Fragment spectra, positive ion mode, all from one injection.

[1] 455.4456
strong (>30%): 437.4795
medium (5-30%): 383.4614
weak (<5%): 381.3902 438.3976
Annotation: Ion formula probably C29H59O3+. This scan alone may not settle the call. Much of the strong signal is not assigned to this ion. Retention 3582 s.

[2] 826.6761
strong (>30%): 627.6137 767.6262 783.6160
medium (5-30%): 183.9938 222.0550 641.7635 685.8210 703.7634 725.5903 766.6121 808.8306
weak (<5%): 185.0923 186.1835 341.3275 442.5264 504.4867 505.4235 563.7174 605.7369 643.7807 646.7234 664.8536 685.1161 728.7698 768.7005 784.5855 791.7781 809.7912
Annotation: Tentatively the lipid HexCer 42:1;O4 (C48H93NO10, [M+H-H2O]+). This scan alone may not settle the call. Retention 3623 s.

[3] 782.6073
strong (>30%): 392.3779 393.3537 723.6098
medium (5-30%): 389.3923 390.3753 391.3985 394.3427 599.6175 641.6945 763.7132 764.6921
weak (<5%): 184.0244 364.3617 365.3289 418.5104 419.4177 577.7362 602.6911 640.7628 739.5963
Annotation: Ion formula probably C45H85NO7P+. This scan alone may not settle the call. Retention 3612 s.

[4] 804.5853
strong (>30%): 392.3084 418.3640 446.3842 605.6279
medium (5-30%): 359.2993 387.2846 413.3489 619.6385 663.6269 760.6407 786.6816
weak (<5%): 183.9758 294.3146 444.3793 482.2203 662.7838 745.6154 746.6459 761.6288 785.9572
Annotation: Ion formula probably C47H83NO7P+. This scan alone may not settle the call. Retention 3581 s.

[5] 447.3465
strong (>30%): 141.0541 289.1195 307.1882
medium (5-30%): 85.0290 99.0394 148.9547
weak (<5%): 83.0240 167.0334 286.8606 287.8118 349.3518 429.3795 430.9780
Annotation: Ion formula probably C28H47O4+. Retention 3629 s.

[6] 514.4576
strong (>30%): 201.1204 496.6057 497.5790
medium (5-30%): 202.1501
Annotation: Composition C32H61NNaO2+; not identified further. This ion alone may not settle the call. Retention 3592 s.

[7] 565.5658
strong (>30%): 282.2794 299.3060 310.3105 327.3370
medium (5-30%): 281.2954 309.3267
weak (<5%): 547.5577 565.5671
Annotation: Likely N-[2-(hexadecanoylamino)ethyl]octadecanamide, CCCCCCCCCCCCCCCCCC(=O)NCCNC(=O)CCCCCCCCCCCCCCC or a close isomer (C36H72N2O2, [M+H]+). Likely class: Fatty Acyls. Retention 3616 s.
Candidates for C36H72N2O2 [M+H]+, with the chance of each: N-[2-(hexadecanoylamino)ethyl]octadecanamide, CCCCCCCCCCCCCCCCCC(=O)NCCNC(=O)CCCCCCCCCCCCCCC, p=73% | something else, p=27%

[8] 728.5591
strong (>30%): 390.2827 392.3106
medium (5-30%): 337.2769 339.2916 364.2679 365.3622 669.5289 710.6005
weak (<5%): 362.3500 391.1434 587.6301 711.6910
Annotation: Composition C41H79NO7P+; not identified further. This scan alone may not settle the call. Retention 3601 s.

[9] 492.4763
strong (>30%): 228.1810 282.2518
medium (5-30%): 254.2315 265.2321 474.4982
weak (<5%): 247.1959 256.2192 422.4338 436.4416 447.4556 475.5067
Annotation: Composition C32H62NO2+; not identified further. This scan alone may not settle the call. Much of the strong signal is not assigned to this ion. Retention 3591 s.

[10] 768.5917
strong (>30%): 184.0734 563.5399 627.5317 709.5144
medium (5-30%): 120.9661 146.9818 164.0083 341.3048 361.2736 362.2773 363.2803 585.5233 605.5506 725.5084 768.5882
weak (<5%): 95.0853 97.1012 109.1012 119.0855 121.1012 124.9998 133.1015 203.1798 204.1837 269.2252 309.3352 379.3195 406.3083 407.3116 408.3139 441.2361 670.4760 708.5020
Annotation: Tentatively the lipid PC 36:2 (C44H84NO8P, [M+H-H2O]+). This scan alone may not settle the call. Retention 3594 s.

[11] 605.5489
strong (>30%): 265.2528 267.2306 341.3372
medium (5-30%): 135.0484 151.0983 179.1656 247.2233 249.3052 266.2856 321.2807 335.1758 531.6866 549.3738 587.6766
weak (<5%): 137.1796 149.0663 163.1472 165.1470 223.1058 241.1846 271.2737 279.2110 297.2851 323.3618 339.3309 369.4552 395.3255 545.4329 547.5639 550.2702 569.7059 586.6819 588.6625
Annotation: Ion formula probably C39H73O4+. Retention 3590 s.

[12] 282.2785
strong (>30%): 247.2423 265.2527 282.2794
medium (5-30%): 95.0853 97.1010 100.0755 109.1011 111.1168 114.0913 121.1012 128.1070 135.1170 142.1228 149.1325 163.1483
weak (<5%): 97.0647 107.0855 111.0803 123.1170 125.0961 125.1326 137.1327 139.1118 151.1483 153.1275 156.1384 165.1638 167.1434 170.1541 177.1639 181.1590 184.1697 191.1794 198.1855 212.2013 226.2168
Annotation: Losses from the precursor: NH3 to 265.2527, H2O + NH3 to 247.2423. Tentatively the lipid FA 18:1 amide (C18H35NO, [M+H]+). Retention 3602 s.

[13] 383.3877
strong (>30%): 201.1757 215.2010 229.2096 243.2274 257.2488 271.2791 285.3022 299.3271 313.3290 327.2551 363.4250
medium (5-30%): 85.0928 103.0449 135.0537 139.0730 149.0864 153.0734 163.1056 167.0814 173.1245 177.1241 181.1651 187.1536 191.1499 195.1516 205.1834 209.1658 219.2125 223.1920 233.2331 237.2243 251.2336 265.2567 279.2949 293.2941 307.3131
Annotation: Ion formula probably C25H51O2+. This scan alone may not settle the call. Much of the strong signal is not assigned to this ion. Retention 3580 s.

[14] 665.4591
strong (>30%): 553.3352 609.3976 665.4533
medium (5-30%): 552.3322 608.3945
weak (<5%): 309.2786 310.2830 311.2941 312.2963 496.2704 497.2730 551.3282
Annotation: Losses from the precursor: C4H8 to 609.3976. Candidate ion formulas, none certain: C36H66NaO9+, score 0.18. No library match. Retention 3609 s.

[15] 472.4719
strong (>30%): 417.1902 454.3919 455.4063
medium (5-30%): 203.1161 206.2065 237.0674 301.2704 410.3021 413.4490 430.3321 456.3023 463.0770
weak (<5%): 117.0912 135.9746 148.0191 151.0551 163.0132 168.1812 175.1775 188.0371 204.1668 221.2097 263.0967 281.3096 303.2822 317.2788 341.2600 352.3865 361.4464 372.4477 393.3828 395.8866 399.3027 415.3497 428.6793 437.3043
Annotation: Ion formula probably C29H62NO3+. This scan alone may not settle the call. Much of the strong signal is not assigned to this ion. Retention 3586 s.

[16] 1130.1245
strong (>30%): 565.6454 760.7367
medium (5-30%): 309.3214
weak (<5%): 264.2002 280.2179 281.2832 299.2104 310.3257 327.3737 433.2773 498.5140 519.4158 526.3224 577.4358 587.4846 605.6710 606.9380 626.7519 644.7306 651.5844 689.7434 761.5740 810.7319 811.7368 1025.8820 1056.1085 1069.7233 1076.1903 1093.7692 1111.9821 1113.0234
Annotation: Ion formula probably C72H145N4O4+. This ion alone may not settle the call. Much of the strong signal is not assigned to this ion. Retention 3624 s.

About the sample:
Organism or sample type: Homo sapiens
Mass spectrometer: LTQ Orbitrap Velos
Sample: treatment: MERS-CoV delta35 mutant infection; method: lipidomics, positive mode; time: 7 hours; material: Calu-3 2B4 cells
Data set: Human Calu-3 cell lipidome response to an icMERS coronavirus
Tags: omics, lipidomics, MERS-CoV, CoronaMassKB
